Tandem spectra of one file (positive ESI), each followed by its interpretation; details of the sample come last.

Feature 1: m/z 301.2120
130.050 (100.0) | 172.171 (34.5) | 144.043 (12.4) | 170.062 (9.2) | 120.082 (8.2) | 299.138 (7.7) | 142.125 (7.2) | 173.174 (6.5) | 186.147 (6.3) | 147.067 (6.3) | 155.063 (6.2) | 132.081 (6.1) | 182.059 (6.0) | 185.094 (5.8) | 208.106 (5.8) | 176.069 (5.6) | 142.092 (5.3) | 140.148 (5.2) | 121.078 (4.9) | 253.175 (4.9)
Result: Ion formula C15H29N2O4+; adduct and structure open. A better scan would help confirm this. Elutes at 460 s.

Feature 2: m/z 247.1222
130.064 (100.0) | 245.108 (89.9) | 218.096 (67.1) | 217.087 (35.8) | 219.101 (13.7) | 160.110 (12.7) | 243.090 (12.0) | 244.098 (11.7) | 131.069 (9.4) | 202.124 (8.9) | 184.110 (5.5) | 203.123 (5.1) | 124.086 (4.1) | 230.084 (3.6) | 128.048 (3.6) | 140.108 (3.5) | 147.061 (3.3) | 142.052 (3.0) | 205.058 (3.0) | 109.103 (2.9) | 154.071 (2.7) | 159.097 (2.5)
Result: Not annotated. Elutes at 466 s.

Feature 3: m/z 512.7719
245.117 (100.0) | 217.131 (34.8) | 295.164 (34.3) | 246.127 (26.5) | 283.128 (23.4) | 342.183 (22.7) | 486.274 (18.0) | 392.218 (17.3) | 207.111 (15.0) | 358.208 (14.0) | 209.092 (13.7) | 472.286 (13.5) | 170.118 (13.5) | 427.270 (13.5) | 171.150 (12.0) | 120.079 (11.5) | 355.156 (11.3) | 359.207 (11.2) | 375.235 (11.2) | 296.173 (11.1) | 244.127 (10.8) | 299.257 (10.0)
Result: Low-mass fragments fit 120.079 C8H10N+. Elutes at 468 s.

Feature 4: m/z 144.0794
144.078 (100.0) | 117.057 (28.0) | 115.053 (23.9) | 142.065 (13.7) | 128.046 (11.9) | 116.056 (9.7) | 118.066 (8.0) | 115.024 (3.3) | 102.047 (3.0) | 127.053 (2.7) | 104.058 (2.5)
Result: Low-mass fragments fit 127.053 C10H7+, 115.053 C9H7+. Elutes at 475 s.

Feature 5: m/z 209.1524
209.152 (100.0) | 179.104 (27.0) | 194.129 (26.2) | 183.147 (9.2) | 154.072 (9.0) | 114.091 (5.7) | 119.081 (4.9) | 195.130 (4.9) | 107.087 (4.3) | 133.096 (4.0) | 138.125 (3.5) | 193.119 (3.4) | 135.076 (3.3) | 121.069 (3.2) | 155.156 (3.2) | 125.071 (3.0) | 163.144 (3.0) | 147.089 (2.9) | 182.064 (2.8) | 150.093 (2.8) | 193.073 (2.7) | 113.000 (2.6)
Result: Ion formula probably C13H21O2+. Elutes at 478 s.

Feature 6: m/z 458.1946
229.153 (100.0) [C11H21N2O3+] | 230.157 (16.1) | 183.146 (11.3) | 202.049 (7.6) [C11H8NO3+] | 184.151 (5.7) | 154.047 (5.5) | 213.067 (5.2) | 120.079 (5.2) [C8H10N+] | 280.128 (4.4) | 266.128 (4.0) | 156.048 (3.6) | 183.070 (3.6) | 285.235 (3.5) | 110.070 (3.3) | 185.073 (3.2) | 281.123 (3.1) | 229.117 (3.1) | 184.071 (3.1) | 155.040 (2.9) | 177.159 (2.9) | 214.065 (2.8) | 388.189 (2.8)
Result: Ion formula probably C20H32N3O7S+. Confidence 0.60. Elutes at 478 s.

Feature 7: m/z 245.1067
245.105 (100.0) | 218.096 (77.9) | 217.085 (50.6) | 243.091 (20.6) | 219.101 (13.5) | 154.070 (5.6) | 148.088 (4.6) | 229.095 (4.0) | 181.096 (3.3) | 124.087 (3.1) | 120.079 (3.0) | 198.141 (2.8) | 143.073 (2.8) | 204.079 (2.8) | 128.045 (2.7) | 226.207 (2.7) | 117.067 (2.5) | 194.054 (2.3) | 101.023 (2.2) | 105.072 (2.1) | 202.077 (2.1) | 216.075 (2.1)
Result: Ion formula C17H13N2+; adduct and structure open. A better scan would help confirm this. Elutes at 479 s.

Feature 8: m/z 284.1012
185.070 (100.0) [C11H9N2O+ (C4H5NO2 lost)] | 167.058 (34.2) [C11H7N2+ (C4H7NO3 lost)] | 213.063 (30.1) [C12H9N2O2+ (C3H5NO lost)] | 238.094 (19.1) | 186.072 (12.9) | 140.043 (5.2) [C5H6N3O2+ (C10H8O lost)] | 168.062 (5.1) | 239.094 (4.5) | 241.091 (4.1) | 169.141 (4.0) | 240.098 (4.0) | 169.069 (3.8) | 284.105 (3.7) | 125.060 (3.7) | 191.213 (3.6) | 133.090 (3.5) | 269.165 (3.5) | 150.092 (3.4) | 110.061 (3.3)
Result: C15H14N3O3+; most likely C15H13N3O3 as [M+H]+. No structure assigned. A better scan would help confirm this. Confidence 0.72. Elutes at 487 s.
Candidates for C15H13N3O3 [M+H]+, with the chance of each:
  2-(9H-pyrido[3,4-b]indole-3-carbonylamino)propanoic acid, CC(NC(=O)c1cc2c(cn1)[nH]c1ccccc12)C(=O)O, p=0.21
  CC(NC(=O)c1nccc2c1[nH]c1ccccc12)C(=O)O (in silico), p=0.11
  other, p=0.68

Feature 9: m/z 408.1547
170.059 (100.0) [C11H8NO+] | 171.061 (12.5) | 120.080 (12.1) [C8H10N+] | 136.074 (8.8) [C8H10NO+] | 169.077 (8.1) | 215.080 (6.0) [C12H11N2O2+ (C10H11NO3 lost)] | 130.063 (4.8) | 131.049 (4.6) [C9H7O+] | 171.008 (4.5) | 216.083 (4.3) | 248.143 (4.2) [C18H18N+ (C4H4N2O5 lost)] | 167.069 (3.6) | 259.111 (3.5) | 362.174 (3.4) | 121.085 (2.9) | 299.072 (2.9) | 100.023 (2.6) | 165.087 (2.6) | 122.097 (2.4) | 199.085 (2.4) | 210.980 (2.4) | 143.119 (2.3)
Result: C22H22N3O5+; most likely C22H21N3O5 as [M+H]+. No structure assigned. A better scan would help confirm this. Confidence 0.75. Elutes at 490 s.

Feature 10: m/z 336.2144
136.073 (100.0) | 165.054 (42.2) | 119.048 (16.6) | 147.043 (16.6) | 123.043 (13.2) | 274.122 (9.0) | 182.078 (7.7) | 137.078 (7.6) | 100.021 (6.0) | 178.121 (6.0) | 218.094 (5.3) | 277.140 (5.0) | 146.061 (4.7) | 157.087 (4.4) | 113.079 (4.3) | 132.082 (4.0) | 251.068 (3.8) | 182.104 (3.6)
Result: Ion formula C19H30NO4+; adduct and structure open. Elutes at 491 s.

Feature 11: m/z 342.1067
199.086 (100.0) [C12H11N2O+ (C5H5NO4 lost)] | 181.077 (29.0) | 227.081 (26.9) [C13H11N2O2+ (C4H5NO3 lost)] | 200.090 (13.2) | 185.069 (7.1) [C11H9N2O+ (C6H7NO4 lost)] | 223.107 (5.0) | 201.095 (4.4) | 228.106 (4.2) | 182.078 (3.9) | 251.023 (3.6) | 342.107 (3.6) [C17H16N3O5+ precursor] | 193.126 (3.5) | 116.061 (3.4) | 223.132 (2.9) | 209.070 (2.9) | 139.048 (2.7) | 252.087 (2.7) | 110.066 (2.6) | 150.100 (2.6) | 177.093 (2.6) | 217.132 (2.6) | 119.086 (2.6)
Result: C17H16N3O5+; most likely C17H15N3O5 as [M+H]+. No structure assigned. A better scan would help confirm this. Confidence 0.89. Elutes at 493 s.
Candidates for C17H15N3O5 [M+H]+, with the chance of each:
  Cc1nc(C(=O)NC(CC(=O)O)C(=O)O)cc2c1[nH]c1ccccc12 (in silico), p=0.17
  other, p=0.83

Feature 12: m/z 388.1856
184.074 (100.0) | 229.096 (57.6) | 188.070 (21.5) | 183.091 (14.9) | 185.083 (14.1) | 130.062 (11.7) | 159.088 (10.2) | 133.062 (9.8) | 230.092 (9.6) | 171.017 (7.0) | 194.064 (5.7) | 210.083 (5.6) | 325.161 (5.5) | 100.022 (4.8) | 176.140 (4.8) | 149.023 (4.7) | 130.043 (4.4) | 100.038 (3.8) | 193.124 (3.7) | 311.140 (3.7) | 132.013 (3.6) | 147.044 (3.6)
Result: Formula candidates: C16H32NNaO6P+, score 0.08. Elutes at 497 s.

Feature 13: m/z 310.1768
193.096 (100.0) [C10H13N2O2+ (C5H11NO2 lost)] | 264.170 (69.2) | 165.099 (38.1) | 192.077 (16.6) [C11H12O3+•] | 211.106 (15.0) [C10H15N2O3+ (C5H9NO lost)] | 265.174 (12.5) | 194.101 (12.1) | 136.069 (8.9) | 138.091 (7.4) [C8H12NO+ (C7H12N2O3 lost)] | 166.107 (7.0) [C6H16NO4+ (C9H8N2 lost)] | 206.090 (6.0) [C10H12N3O2+ (C5H12O2 lost)] | 210.126 (5.9) | 115.039 (5.6) | 192.112 (5.5) [C10H14N3O+ (C5H10O3 lost)] | 183.090 (5.5) [C12H11N2+ (C3H13NO4 lost)] | 133.059 (5.2) | 108.056 (5.1) [C5H6N3+] | 109.037 (5.0) | 133.100 (4.8) [C10H13+ (C5H11N3O4 lost)] | 183.109 (4.7) | 167.115 (4.6) | 148.037 (4.4)
Result: Ion formula probably C15H24N3O4+. Confidence 0.54. Elutes at 500 s.

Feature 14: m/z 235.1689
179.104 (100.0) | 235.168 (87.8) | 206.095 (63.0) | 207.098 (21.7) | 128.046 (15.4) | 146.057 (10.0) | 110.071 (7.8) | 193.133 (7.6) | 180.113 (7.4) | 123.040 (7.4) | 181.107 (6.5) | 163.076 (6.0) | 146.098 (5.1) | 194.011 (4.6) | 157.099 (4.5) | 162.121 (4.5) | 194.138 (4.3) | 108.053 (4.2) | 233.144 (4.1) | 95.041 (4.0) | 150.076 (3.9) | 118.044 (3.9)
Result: Likely 3,5-Ditert-butyl-4-hydroxybenzaldehyde, CC(C)(C)c1cc(C=O)cc(C(C)(C)C)c1O (C15H22O2, [M+H]+). Elutes at 505 s.

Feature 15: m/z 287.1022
120.080 (100.0) [C8H10N+ (C7H5NO4 lost)] | 241.096 (44.1) [C14H13N2O2+ (CH2O2 lost)] | 223.088 (24.9) | 112.038 (20.7) [C5H6NO2+ (C10H9NO2 lost)] | 140.032 (15.4) | 223.153 (14.7) | 103.052 (14.5) | 242.096 (13.8) | 110.070 (13.0) | 121.082 (9.3) | 178.134 (7.3) | 116.068 (5.6) | 122.022 (5.3) [C6H4NO2+ (C9H11NO2 lost)] | 224.162 (4.6) | 166.093 (4.3) | 187.043 (4.1) | 104.051 (4.0) | 204.942 (3.6) | 243.134 (3.6) | 96.041 (3.6) | 155.092 (3.6) | 179.128 (3.4)
Result: C15H15N2O4+; most likely C15H14N2O4 as [M+H]+. No structure assigned. A better scan would help confirm this. Confidence 0.72. Elutes at 507 s.

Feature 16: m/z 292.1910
120.079 (100.0) [C8H10N+ (C9H16O3 lost)] | 166.085 (13.8) [C9H12NO2+ (C8H14O lost)] | 201.101 (10.6) | 158.057 (8.1) | 121.079 (4.3) | 131.048 (4.3) [C9H7O+ (C8H19NO2 lost)] | 189.057 (3.4) | 249.163 (3.0) | 103.050 (2.8) | 130.065 (2.7) | 204.071 (2.3) | 125.071 (2.2) | 152.064 (2.2) | 137.067 (2.1) | 132.043 (2.0)
Result: [M+H]+ of C17H25NO3; a weak lead is Phe-C8:0, CCCCCCCC(=O)NC(Cc1ccccc1)C(=O)O or something close to it. A better scan would help confirm this. Confidence 0.69. Elutes at 508 s.
Candidates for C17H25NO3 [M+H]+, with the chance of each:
  Phe-C8:0, CCCCCCCC(=O)NC(Cc1ccccc1)C(=O)O, p=0.38
  2-(5,5-dimethylhexanoylamino)-3-phenylpropanoic acid, CC(C)(C)CCCC(=O)NC(Cc1ccccc1)C(=O)O, p=0.03
  CCCC(C)CCC(=O)NC(Cc1ccccc1)C(=O)O (in silico), p=0.03
  other, p=0.56

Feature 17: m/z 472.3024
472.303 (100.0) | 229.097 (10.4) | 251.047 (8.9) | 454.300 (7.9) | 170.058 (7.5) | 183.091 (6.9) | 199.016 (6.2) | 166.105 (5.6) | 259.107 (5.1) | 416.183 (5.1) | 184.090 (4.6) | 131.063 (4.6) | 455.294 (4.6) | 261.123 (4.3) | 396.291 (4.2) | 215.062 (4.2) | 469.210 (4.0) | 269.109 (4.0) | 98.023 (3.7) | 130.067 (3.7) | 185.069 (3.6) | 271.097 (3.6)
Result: Ion formula probably C26H43NNaO5+. A better scan would help confirm this. Elutes at 511 s.

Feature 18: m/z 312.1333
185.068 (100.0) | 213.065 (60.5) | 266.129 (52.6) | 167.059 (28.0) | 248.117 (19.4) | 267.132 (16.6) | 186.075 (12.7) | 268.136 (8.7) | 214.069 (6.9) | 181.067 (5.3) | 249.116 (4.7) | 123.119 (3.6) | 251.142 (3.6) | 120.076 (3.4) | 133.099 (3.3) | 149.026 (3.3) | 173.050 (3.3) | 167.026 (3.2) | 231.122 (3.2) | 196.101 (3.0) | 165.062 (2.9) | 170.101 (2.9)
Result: Ion formula C17H18N3O3+; adduct and structure open. A better scan would help confirm this. Elutes at 517 s.

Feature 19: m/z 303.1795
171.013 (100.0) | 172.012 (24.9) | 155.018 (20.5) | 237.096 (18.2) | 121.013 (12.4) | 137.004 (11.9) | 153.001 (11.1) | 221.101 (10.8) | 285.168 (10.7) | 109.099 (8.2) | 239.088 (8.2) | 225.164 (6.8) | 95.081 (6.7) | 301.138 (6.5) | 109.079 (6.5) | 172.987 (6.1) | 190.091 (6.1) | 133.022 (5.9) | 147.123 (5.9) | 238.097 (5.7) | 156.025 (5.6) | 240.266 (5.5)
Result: Losses from the precursor: H2O to 285.168. Low-mass fragments fit 147.123 C5H15N4O+. Elutes at 526 s.

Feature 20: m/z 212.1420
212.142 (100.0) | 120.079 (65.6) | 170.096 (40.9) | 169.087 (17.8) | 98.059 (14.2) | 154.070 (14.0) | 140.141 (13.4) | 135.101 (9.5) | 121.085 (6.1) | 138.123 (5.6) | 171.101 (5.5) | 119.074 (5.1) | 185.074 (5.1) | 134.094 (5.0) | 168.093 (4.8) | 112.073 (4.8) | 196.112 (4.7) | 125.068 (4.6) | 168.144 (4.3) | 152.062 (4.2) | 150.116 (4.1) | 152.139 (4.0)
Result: Ion formula C15H18N+; adduct and structure open. A better scan would help confirm this. Elutes at 528 s.

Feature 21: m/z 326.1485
185.069 (100.0) [C11H9N2O+ (C7H11NO2 lost)] | 280.142 (60.3) [C17H18N3O+ (CH2O2 lost)] | 213.066 (40.4) | 167.061 (22.7) | 214.068 (8.0) | 186.069 (7.3) | 140.049 (5.8) [C10H6N+ (C8H14N2O3 lost)] | 262.139 (5.2) | 95.085 (4.6) [C7H11+] | 281.150 (4.3) | 168.062 (4.3) | 326.146 (4.1) [C18H20N3O3+ precursor] | 195.053 (3.8) | 169.081 (3.4) | 130.060 (2.9) | 324.249 (2.8) | 166.058 (2.5) | 224.075 (2.5) | 110.106 (2.5) | 155.017 (2.5) | 171.009 (2.5) | 181.073 (2.5)
Result: C18H20N3O3+; most likely C18H19N3O3 as [M+H]+. No structure assigned. A better scan would help confirm this. Confidence 0.90. Elutes at 531 s.
Candidates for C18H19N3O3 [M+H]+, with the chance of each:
  CCC(C)C(NC(=O)c1cc2c(cn1)[nH]c1ccccc12)C(=O)O, p=0.10
  CCC(C)C(NC(=O)c1nccc2c1[nH]c1ccccc12)C(=O)O (in silico), p=0.09
  CC(C)CC(NC(=O)c1cc2c(cn1)[nH]c1ccccc12)C(=O)O, p=0.04
  other, p=0.77

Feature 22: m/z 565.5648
282.279 (100.0) [C18H36NO+] | 310.309 (89.0) [C20H40NO+] | 283.283 (27.4) | 311.305 (16.5) [C19H39N2O+] | 309.326 (15.1) [C20H41N2+] | 342.187 (13.3) | 176.142 (13.0) [C12H18N+] | 245.117 (12.9) | 230.126 (12.5) | 195.109 (11.1) | 281.293 (11.1) [C18H37N2+] | 327.340 (11.0) | 299.309 (10.7) | 229.152 (6.6) | 328.340 (6.4) | 359.203 (6.1) | 213.109 (5.8) | 131.118 (5.6) | 201.096 (5.4) | 285.288 (5.4) | 296.166 (5.2) | 506.214 (5.1)
Result: Ion formula probably C36H73N2O2+. Confidence 0.61. Elutes at 532 s.
Candidates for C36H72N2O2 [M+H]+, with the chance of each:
  N-[2-(hexadecanoylamino)ethyl]octadecanamide, CCCCCCCCCCCCCCCCCC(=O)NCCNC(=O)CCCCCCCCCCCCCCC, p=0.29
  N-[4-(hexadecanoylamino)butyl]hexadecanamide, CCCCCCCCCCCCCCCC(=O)NCCCCNC(=O)CCCCCCCCCCCCCCC, p=0.07
  other, p=0.64

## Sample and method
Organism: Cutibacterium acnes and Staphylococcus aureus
Mass spectrometer: maXis
Material: culture supernatant XAD16 extract
Treatment: coculture
Setting: anaerobic culture
Method: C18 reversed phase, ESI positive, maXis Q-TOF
Strain: KPA171202 and JE2
Medium: BHI liquid medium
Project: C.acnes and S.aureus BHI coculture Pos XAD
